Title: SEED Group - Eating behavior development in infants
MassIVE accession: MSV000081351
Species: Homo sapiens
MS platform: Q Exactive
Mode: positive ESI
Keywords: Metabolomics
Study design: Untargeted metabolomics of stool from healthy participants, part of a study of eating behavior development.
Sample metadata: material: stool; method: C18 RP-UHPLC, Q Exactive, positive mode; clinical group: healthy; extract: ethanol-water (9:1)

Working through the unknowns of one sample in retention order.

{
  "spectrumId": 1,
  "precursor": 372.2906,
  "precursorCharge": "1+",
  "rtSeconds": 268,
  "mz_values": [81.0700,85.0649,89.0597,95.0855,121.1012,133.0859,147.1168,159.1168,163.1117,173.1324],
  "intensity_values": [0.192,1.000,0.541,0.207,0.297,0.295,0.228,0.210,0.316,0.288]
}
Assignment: Tentatively CC(CCC(N)=O)C1CCC2C3C(O)CC4CC(O)CCC4(C)C3CC(O)C12C or a related isomer (C24H41NO4, [M+H-2H2O]+). This scan alone may not settle the call.
Annotated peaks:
m/z 81.0700 C6H9+
m/z 85.0649 C5H9O+
m/z 95.0855 C7H11+
m/z 121.1012 C9H13+
m/z 147.1168 C11H15+
m/z 159.1168 C12H15+
m/z 163.1117 C11H15O+
m/z 173.1324 C13H17+
Structure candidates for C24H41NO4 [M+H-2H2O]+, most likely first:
CC(CCC(N)=O)C1CCC2C3C(O)CC4CC(O)CCC4(C)C3CC(O)C12C (0.31)
none of these (0.69)

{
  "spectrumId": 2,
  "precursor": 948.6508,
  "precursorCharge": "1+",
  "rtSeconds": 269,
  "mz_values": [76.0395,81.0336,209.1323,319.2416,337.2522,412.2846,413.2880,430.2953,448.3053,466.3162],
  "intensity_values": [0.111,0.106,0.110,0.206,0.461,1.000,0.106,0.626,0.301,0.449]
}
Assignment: Likely glycocholic acid, CC(CCC(=O)NCC(=O)O)C1CCC2C3C(O)CC4CC(O)CCC4(C)C3CC(O)C12C or a close isomer (C26H43NO6, [2M+NH4]+). This ion alone may not settle the call.
Annotated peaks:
m/z 76.0395 C2H6NO2+
m/z 81.0336 C5H5O+
m/z 209.1323 C16H17+
m/z 319.2416 C24H31+
m/z 337.2522 C24H33O+
m/z 412.2846 C26H38NO3+
m/z 430.2953 C26H40NO4+
m/z 448.3053 C26H42NO5+
m/z 466.3162 C26H44NO6+

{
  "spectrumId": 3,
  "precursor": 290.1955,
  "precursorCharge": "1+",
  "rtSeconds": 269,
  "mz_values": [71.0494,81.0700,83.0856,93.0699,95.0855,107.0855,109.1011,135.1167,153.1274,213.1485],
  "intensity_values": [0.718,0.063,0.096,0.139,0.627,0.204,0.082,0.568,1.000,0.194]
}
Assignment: Likely formula C14H24O5 ([M+NH4]+, ion C14H28NO5+).
Annotated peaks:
m/z 71.0494 C4H7O+
m/z 81.0700 C6H9+
m/z 83.0856 C6H11+
m/z 93.0699 C7H9+
m/z 95.0855 C7H11+
m/z 107.0855 C8H11+
m/z 109.1011 C8H13+
m/z 135.1167 C10H15+
m/z 153.1274 C10H17O+
m/z 213.1485 C12H21O3+ (loss of C2H7NO2)

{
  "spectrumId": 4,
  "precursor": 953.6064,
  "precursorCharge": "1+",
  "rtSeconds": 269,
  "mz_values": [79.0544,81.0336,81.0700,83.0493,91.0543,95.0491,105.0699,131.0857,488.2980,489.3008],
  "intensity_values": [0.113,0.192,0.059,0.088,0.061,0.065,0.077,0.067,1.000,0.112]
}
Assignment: By mass alone: 131.0857 C10H11+, 105.0699 C8H9+, 95.0491 C6H7O+, 91.0543 C7H7+, 83.0493 C5H7O+, 81.0700 C6H9+, 81.0336 C5H5O+, 79.0544 C6H7+.

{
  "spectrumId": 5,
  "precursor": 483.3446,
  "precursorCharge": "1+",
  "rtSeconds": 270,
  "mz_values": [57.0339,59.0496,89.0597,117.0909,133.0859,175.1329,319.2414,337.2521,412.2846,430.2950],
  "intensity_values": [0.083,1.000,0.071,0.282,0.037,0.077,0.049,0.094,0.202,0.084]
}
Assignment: Likely glycocholic acid, CC(CCC(=O)NCC(=O)O)C1CCC2C3C(O)CC4CC(O)CCC4(C)C3CC(O)C12C or a close isomer (C26H43NO6, [M+NH4]+).
Annotated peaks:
m/z 57.0339 C3H5O+
m/z 59.0496 C3H7O+
m/z 117.0909 C6H13O2+
m/z 175.1329 C9H19O3+
m/z 319.2414 C24H31+
m/z 337.2521 C24H33O+
m/z 412.2846 C26H38NO3+ (loss of H9NO3)
m/z 430.2950 C26H40NO4+ (loss of 2 H2O + NH3)
Structure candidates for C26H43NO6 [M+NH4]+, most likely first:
glycocholic acid, CC(CCC(=O)NCC(=O)O)C1CCC2C3C(O)CC4CC(O)CCC4(C)C3CC(O)C12C (0.08)
CC(CCC(=O)NCC(=O)O)C1CCC2C3(O)CCC4CC(O)CCC4(C)C3CC(O)C12C (0.05)
none of these (0.87)

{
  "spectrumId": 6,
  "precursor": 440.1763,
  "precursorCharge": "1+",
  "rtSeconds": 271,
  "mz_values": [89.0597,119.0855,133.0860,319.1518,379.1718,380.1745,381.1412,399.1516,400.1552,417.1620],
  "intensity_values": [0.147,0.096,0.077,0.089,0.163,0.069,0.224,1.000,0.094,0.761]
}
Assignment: By mass alone: 119.0855 C9H11+, 89.0597 C4H9O2+.

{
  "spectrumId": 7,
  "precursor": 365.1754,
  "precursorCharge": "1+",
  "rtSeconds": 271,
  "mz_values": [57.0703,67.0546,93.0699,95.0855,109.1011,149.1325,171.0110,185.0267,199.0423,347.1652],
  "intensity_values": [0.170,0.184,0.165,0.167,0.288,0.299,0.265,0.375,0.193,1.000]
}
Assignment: Likely formula C18H30O4S ([M+Na]+, ion C18H30NaO4S+). This ion alone may not settle the call.
Annotated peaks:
m/z 57.0703 C4H9+
m/z 67.0546 C5H7+
m/z 93.0699 C7H9+
m/z 95.0855 C7H11+
m/z 109.1011 C8H13+
m/z 149.1325 C11H17+
m/z 171.0110 C7H7O3S+
m/z 185.0267 C8H9O3S+
m/z 199.0423 C9H11O3S+
m/z 347.1652 C18H28NaO3S+ (loss of H2O)

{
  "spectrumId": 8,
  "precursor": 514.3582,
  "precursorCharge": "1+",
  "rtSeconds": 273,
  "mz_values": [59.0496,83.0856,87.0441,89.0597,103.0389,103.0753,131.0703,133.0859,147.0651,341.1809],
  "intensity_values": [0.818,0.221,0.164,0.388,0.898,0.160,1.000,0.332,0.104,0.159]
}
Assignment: Likely formula C24H48O10 ([M+NH4]+, ion C24H52NO10+).
Annotated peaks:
m/z 59.0496 C3H7O+
m/z 83.0856 C6H11+
m/z 87.0441 C4H7O2+
m/z 89.0597 C4H9O2+
m/z 103.0389 C4H7O3+
m/z 103.0753 C5H11O2+
m/z 131.0703 C6H11O3+
m/z 147.0651 C6H11O4+
m/z 341.1809 C14H29O9+
Structure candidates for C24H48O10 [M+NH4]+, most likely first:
CC(O)COC(C)COC(C)COC(C)C(=O)OC(C)COC(C)COC(C)COC(C)CO (0.06)
CC(O)COC(C)COC(C)COC(C)COC(C)COC(C)COC(C)COC(C)C(=O)O (in silico) (0.05)
CC(O)COC(C)COC(C)COC(C)COC(C)COC(C)COC(C)COCCC(=O)O (0.04)
none of these (0.85)

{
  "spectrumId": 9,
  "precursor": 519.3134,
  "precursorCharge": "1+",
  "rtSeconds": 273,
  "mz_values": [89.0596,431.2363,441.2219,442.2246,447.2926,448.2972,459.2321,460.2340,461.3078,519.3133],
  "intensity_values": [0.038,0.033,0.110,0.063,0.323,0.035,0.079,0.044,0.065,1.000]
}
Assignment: Likely formula C24H48O10 ([M+Na]+, ion C24H48NaO10+). This scan alone may not settle the call.
Annotated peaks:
m/z 89.0596 C4H9O2+
m/z 447.2926 C21H44NaO8+ (loss of C3H4O2)
m/z 461.3078 C22H46NaO8+ (loss of C2H2O2)
m/z 519.3133 C24H48NaO10+ precursor
Structure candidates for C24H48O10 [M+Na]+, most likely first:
CCCCCCCOCCOCCOCCOCCOCCOCCOCCOCCC(=O)O (0.22)
CCCCCCCCCCCC(=O)OCC(O)COCC(O)COCC(O)COCC(O)CO (0.04)
CCCCCCC(OCC(O)CO)C(O)C(O)C(CCCCCCCC(=O)O)OCC(O)CO (0.03)
none of these (0.71)

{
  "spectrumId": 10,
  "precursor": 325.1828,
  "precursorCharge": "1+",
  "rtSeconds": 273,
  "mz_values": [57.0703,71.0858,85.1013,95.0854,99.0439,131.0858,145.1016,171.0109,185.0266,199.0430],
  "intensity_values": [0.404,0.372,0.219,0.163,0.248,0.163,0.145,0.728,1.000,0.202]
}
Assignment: By mass alone: 145.1016 C11H13+, 131.0858 C10H11+, 99.0439 C5H7O2+, 95.0854 C7H11+, 85.1013 C6H13+, 71.0858 C5H11+, 57.0703 C4H9+.

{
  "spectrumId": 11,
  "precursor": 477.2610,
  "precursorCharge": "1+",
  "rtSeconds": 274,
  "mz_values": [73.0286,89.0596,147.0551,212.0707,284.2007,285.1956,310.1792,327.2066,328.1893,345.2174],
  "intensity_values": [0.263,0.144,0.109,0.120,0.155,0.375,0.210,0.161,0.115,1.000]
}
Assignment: Likely formula C25H36N2O7 ([M+H]+, ion C25H37N2O7+).
Annotated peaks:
m/z 73.0286 C3H5O2+
m/z 147.0551 C8H7N2O+
m/z 212.0707 C13H10NO2+
m/z 284.2007 C19H26NO+
m/z 285.1956 C18H25N2O+
m/z 310.1792 C20H24NO2+
m/z 327.2066 C20H27N2O2+
m/z 328.1893 C20H26NO3+
m/z 345.2174 C20H29N2O3+

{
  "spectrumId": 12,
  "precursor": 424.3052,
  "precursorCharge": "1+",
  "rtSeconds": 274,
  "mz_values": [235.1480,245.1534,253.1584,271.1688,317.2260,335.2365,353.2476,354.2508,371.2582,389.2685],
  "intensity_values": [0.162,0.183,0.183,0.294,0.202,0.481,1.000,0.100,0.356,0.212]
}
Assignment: Tentatively 7-Ketodeoxycholic acid, CC(CCC(=O)O)C1CCC2C3C(=O)CC4CC(O)CCC4(C)C3CC(O)C12C (C24H38O5, [M+NH4]+).
Annotated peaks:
m/z 335.2365 C24H31O+ (loss of H11NO4)
m/z 353.2476 C24H33O2+ (loss of H9NO3)
m/z 371.2582 C24H35O3+ (loss of 2 H2O + NH3)
m/z 389.2685 C24H37O4+ (loss of H2O + NH3)
Structure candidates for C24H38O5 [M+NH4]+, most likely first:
7-Ketodeoxycholic acid, CC(CCC(=O)O)C1CCC2C3C(=O)CC4CC(O)CCC4(C)C3CC(O)C12C (0.67)
none of these (0.33)

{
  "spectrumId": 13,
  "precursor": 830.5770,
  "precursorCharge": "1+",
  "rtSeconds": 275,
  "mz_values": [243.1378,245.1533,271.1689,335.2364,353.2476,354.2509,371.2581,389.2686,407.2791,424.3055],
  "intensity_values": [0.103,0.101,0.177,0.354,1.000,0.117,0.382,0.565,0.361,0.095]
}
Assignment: Likely formula C24H38O5 ([2M+NH4]+, ion C48H80NO10+). Likely class: Steroids and steroid derivatives. This ion alone may not settle the call.
Annotated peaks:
m/z 243.1378 C16H19O2+
m/z 245.1533 C16H21O2+
m/z 271.1689 C18H23O2+
m/z 335.2364 C24H31O+
m/z 353.2476 C24H33O2+
m/z 371.2581 C24H35O3+
m/z 389.2686 C24H37O4+
m/z 407.2791 C24H39O5+
m/z 424.3055 C24H42NO5+

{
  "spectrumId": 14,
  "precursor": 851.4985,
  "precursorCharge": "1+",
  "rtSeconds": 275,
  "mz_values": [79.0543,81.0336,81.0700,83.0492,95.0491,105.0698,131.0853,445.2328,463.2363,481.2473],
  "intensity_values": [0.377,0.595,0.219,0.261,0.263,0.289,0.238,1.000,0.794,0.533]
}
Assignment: By mass alone: 131.0853 C10H11+, 105.0698 C8H9+, 95.0491 C6H7O+, 83.0492 C5H7O+, 81.0700 C6H9+, 81.0336 C5H5O+, 79.0543 C6H7+.

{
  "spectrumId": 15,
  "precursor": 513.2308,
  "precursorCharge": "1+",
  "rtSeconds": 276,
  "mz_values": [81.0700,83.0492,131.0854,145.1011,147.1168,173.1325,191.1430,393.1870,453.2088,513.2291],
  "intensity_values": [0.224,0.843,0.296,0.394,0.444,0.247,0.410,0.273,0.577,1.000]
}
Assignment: Likely formula C23H38O11 ([M+Na]+, ion C23H38NaO11+). This scan alone may not settle the call.
Annotated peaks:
m/z 81.0700 C6H9+
m/z 83.0492 C5H7O+
m/z 131.0854 C10H11+
m/z 145.1011 C11H13+
m/z 147.1168 C11H15+
m/z 173.1325 C13H17+
m/z 191.1430 C13H19O+
m/z 393.1870 C19H30NaO7+
m/z 453.2088 C21H34NaO9+ (loss of C2H4O2)
m/z 513.2291 C23H38NaO11+ precursor
